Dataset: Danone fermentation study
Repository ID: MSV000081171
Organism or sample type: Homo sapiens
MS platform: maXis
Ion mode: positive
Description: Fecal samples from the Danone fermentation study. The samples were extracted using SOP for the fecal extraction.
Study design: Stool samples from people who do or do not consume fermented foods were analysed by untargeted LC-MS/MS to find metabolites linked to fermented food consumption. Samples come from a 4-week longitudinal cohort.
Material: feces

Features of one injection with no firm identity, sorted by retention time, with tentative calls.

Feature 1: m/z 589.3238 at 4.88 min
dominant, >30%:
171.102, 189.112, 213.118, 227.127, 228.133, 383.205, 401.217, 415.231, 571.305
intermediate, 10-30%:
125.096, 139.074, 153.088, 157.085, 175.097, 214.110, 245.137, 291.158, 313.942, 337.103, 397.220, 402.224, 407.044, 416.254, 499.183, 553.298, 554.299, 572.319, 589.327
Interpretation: The ion is C29H49O12+. A better scan would help confirm this.

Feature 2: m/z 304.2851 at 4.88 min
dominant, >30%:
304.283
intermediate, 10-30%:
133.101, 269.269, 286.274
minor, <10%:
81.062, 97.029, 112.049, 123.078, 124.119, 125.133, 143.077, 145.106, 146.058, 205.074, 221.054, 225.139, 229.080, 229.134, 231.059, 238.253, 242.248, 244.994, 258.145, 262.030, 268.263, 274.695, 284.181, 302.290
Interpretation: The ion is C17H38NO3+.

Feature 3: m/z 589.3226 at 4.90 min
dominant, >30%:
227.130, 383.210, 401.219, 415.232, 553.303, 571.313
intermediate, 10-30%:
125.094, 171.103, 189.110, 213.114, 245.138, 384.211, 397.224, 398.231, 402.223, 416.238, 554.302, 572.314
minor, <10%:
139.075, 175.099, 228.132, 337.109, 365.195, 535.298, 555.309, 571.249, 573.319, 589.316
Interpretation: Tentative composition C29H49O12+.

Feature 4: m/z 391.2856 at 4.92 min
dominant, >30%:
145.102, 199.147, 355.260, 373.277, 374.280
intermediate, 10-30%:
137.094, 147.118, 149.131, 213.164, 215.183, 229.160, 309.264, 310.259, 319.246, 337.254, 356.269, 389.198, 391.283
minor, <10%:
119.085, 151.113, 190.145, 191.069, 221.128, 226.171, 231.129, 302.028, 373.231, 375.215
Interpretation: The ion is C24H39O4+.

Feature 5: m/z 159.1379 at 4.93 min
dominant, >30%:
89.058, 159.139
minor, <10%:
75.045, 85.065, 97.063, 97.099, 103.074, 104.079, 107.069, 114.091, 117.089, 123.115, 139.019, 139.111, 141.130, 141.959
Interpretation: Likely formula C9H18O2 ([M+H]+, ion C9H19O2+).

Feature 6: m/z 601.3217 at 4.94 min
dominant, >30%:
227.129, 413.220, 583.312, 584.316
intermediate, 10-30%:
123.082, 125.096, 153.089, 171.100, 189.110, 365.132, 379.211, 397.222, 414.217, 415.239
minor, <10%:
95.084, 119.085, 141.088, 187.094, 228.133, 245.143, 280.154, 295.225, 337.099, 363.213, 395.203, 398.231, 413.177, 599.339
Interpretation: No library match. Formula: undetermined. Losses from the precursor: H2O to 583.312. Small ions: 119.085 C9H11+.

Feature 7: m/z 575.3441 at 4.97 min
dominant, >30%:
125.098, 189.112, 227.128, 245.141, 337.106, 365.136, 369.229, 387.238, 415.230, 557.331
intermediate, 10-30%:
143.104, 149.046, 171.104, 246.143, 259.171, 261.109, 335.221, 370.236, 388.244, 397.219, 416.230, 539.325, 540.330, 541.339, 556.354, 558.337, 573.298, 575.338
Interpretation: Tentative composition C29H51O11+. A better scan would help confirm this.

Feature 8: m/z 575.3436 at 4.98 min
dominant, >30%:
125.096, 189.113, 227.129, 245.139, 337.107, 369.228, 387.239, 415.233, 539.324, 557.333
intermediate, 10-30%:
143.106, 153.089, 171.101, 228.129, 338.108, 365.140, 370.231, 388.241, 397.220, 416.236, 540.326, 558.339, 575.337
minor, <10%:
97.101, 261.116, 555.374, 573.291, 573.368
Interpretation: Tentative composition C29H51O11+.

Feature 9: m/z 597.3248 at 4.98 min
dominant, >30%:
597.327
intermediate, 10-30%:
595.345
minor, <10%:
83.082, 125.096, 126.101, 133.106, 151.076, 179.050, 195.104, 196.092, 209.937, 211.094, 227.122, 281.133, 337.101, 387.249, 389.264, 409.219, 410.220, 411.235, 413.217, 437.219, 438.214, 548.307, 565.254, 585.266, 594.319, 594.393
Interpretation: The ion is C29H50NaO11+. A better scan would help confirm this.

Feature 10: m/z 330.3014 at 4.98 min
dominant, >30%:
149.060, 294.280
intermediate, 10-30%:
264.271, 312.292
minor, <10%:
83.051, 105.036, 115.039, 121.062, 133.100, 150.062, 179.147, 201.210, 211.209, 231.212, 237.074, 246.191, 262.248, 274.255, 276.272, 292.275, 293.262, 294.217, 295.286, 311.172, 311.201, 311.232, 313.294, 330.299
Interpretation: Tentative composition C19H40NO3+.

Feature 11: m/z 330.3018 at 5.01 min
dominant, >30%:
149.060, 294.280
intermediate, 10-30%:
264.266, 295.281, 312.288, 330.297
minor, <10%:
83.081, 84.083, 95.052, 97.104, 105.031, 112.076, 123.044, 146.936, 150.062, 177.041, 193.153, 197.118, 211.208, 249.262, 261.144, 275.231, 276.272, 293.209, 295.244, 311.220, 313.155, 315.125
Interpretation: Tentative composition C19H40NO3+. A better scan would help confirm this.

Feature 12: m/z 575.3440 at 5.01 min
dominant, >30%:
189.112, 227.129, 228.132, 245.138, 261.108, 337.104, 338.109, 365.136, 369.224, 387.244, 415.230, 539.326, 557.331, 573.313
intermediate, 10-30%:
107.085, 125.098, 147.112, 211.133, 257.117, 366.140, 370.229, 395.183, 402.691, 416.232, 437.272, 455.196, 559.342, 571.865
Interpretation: Tentative composition C29H51O11+. Some main peaks are unassigned, so the spectrum may be mixed.

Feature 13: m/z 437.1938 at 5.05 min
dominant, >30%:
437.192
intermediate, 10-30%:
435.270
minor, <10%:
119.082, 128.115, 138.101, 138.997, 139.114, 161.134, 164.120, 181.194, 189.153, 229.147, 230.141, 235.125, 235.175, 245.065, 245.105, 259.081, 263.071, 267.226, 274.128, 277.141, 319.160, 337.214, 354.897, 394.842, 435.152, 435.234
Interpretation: Tentative composition C24H30NaO6+. A better scan would help confirm this.

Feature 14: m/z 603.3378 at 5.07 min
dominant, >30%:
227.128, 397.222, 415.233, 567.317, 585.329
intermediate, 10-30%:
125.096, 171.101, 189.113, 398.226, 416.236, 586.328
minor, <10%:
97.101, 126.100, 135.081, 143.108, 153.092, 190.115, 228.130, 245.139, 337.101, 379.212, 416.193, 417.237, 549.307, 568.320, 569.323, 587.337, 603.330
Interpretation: Tentative composition C30H51O12+.

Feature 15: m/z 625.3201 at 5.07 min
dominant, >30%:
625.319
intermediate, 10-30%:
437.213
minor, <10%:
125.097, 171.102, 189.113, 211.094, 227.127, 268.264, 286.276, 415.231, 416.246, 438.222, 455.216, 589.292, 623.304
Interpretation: Tentative composition C30H50NaO12+.

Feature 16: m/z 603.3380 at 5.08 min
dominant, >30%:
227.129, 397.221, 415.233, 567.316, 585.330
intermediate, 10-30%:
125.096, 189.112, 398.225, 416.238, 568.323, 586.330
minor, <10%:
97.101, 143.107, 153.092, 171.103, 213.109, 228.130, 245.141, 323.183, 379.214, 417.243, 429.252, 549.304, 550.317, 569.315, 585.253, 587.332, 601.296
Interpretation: Tentative composition C30H51O12+.

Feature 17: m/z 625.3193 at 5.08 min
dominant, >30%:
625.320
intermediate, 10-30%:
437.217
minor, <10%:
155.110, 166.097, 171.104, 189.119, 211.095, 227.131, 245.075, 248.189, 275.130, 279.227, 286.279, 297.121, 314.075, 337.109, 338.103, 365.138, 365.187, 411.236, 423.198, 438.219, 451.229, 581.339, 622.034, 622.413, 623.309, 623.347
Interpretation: Tentative composition C30H50NaO12+. A better scan would help confirm this. Confidence 0.80.

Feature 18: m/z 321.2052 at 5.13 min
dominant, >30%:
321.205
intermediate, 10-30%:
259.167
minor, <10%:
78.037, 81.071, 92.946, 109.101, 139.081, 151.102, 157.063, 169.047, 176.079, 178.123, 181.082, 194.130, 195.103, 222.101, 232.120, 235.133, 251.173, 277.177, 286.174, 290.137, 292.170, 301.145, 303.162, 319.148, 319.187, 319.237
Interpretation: Tentative composition C17H30NaO4+. Another ion of the same compound would help confirm this.

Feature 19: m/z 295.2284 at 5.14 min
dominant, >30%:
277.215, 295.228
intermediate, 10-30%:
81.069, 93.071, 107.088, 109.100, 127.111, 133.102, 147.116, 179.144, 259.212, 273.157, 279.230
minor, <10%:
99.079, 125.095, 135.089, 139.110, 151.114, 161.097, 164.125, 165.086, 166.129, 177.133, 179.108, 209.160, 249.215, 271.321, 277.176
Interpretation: The ion is C18H31O3+. A better scan would help confirm this.
